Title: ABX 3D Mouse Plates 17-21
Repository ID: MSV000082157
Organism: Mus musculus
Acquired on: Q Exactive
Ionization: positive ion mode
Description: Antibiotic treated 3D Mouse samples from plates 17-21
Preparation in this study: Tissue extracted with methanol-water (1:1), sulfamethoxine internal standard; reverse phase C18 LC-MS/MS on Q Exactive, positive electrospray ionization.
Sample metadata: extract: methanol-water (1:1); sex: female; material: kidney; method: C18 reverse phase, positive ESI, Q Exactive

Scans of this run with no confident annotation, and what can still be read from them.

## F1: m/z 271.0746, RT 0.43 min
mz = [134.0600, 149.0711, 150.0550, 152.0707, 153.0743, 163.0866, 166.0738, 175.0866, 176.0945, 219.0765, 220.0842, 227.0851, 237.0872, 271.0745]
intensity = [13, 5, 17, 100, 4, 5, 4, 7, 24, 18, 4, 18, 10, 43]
label = ["C8H8NO+", "C8H9N2O+", "C8H8NO2+", "C8H10NO2+", "", "C9H11N2O+", "", "C10H11N2O+ (CH4O3S lost)", "C10H12N2O+•", "C11H11N2O3+ (H4OS lost)", "", "C10H15N2O2S+ (CO2 lost)", "C11H13N2O4+ (H2S lost)", "C11H15N2O4S+ (precursor)"]
Assignment: Tentatively Cc1ncc(CO)c(C2NC(C(=O)O)CS2)c1O (C11H14N2O4S, [M+H]+).
Possible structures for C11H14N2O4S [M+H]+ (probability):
- Cc1ncc(CO)c(C2NC(C(=O)O)CS2)c1O 0.55
- Cc1ncc(CO)c(C=NC(CS)C(=O)O)c1O (in silico) 0.07
- something else 0.38

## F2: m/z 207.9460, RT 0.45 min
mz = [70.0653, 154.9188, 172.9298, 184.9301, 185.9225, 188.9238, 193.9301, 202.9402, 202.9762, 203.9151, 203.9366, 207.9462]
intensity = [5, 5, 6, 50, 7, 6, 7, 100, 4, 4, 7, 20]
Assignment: Likely inorganic or metal-containing ion.

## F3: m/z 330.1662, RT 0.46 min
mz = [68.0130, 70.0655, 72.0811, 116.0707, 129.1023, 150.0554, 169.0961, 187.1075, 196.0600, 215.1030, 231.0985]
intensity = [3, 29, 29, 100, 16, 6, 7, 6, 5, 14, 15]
label = ["", "C4H8N+", "C4H10N+", "C5H10NO2+", "C6H13N2O+", "C8H8NO2+", "", "C8H15N2O3+", "C9H10NO4+", "C9H15N2O4+", "C9H15N2O5+ (C5H9NO lost)"]
Assignment: Likely Val-Asp-Pro, CC(C)C(N)C(=O)NC(CC(=O)O)C(=O)N1CCCC1C(=O)O or a close isomer (C14H23N3O6, [M+H]+).
Possible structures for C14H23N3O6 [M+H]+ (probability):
- Val-Asp-Pro, CC(C)C(N)C(=O)NC(CC(=O)O)C(=O)N1CCCC1C(=O)O 0.76
- something else 0.24

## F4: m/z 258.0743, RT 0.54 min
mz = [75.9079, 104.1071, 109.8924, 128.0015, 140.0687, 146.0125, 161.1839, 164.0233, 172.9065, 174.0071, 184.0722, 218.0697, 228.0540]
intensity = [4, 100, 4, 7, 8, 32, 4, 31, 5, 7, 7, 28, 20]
label = ["", "C5H14NO+", "", "", "", "C7H7KO+•", "", "", "", "", "", "", ""]
Assignment: Likely pantothenic acid, CC(C)(CO)C(O)C(=O)NCCC(=O)O (C9H17NO5, [M+K]+). This ion alone may not settle the call.

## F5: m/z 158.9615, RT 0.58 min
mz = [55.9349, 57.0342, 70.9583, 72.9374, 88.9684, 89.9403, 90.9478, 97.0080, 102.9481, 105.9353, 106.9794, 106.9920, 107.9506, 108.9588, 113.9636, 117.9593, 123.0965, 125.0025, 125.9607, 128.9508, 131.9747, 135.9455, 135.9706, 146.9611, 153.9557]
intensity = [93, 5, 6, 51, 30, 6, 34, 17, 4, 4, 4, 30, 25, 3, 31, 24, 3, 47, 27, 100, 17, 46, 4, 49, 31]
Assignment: Likely inorganic or metal-containing ion.

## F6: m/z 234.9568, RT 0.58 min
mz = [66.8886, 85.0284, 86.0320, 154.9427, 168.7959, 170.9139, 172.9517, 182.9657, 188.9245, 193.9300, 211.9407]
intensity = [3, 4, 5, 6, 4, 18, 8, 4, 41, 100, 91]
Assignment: Likely inorganic or metal-containing ion.

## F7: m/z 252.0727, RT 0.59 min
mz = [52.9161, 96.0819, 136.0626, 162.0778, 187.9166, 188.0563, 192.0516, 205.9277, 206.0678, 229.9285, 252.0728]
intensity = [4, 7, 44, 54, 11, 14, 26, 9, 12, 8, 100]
label = ["", "", "C5H6N5+", "C7H8N5+ (C2H2O4 lost)", "", "C8H6N5O+ (CH2O2 + H2O lost)", "C7H6N5O2+ (C2H4O2 lost)", "", "C8H8N5O2+ (CH2O2 lost)", "", "C9H10N5O4+ (precursor)"]
Assignment: Tentatively 2-(9H-purin-6-ylamino)butanedioic acid, O=C(O)CC(Nc1ncnc2[nH]cnc12)C(=O)O (C9H9N5O4, [M+H]+). Class: Carboxylic acids and derivatives.
Possible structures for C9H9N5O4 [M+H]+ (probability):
- 2-(9H-purin-6-ylamino)butanedioic acid, O=C(O)CC(Nc1ncnc2[nH]cnc12)C(=O)O 0.68
- something else 0.32

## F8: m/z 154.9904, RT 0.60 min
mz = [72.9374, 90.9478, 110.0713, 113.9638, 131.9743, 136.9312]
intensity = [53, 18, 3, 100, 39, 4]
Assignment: Likely inorganic or metal-containing ion.

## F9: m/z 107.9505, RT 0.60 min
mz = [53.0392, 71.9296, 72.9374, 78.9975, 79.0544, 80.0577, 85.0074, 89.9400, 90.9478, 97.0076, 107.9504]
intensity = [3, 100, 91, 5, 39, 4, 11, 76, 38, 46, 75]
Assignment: Likely inorganic or metal-containing ion.

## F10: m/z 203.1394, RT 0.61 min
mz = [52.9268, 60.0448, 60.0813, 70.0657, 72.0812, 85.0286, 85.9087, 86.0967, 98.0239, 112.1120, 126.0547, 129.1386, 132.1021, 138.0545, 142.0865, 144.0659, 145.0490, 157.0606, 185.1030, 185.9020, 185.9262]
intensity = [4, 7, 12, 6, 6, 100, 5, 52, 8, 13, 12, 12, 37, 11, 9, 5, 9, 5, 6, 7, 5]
label = ["", "C2H6NO+", "C3H10N+", "C4H8N+", "C4H10N+", "C4H5O2+", "", "C5H12N+", "C4H4NO2+", "C7H14N+ (C2H5NO3 lost)", "C6H8NO2+ (C3H11NO lost)", "C7H17N2+ (C2H2O3 lost)", "C6H14NO2+ (C3H5NO lost)", "", "C7H12NO2+ (C2H7NO lost)", "C6H10NO3+ (C3H9N lost)", "", "", "", "", ""]
Assignment: Best ion formula, uncertain: C9H19N2O3+.

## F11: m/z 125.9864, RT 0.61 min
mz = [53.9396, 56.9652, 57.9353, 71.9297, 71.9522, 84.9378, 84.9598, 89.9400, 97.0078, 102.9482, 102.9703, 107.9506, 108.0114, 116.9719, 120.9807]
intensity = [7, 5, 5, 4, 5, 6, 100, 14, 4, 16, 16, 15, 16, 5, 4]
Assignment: Likely inorganic or metal-containing ion.

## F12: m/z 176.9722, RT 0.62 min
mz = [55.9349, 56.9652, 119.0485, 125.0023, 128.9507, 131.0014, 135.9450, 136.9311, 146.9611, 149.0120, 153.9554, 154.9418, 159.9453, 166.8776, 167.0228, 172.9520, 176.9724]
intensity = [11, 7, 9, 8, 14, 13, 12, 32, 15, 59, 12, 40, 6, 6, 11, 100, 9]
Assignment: Likely inorganic or metal-containing ion.

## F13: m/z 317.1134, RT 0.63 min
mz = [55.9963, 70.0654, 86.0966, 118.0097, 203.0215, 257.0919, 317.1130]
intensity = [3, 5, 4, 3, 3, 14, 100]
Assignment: Formula candidates: C16H17N2O5+, score 0.71. The first would be C16H16N2O5 as [M+H]+. Under C16H17N2O5+: main product ions: 257.0919 C14H13N2O3+, 70.0654 C4H8N+. Mass differences fit C2H4O2 to 257.0919.

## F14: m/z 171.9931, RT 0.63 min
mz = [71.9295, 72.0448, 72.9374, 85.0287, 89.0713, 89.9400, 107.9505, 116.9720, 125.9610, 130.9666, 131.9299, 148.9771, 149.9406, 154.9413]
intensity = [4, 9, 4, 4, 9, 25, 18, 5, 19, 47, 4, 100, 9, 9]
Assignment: Likely inorganic or metal-containing ion.

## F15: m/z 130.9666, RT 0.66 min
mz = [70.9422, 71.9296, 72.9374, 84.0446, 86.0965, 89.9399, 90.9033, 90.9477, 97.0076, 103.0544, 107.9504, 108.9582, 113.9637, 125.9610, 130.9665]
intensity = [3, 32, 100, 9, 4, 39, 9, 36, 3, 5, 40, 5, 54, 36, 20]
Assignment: Likely inorganic or metal-containing ion.

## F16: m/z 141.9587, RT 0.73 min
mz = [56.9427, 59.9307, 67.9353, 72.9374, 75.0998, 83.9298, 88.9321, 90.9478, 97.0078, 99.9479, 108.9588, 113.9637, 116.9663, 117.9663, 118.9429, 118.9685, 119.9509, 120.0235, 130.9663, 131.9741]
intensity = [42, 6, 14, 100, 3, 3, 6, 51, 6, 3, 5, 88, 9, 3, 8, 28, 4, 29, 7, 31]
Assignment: Likely inorganic or metal-containing ion.
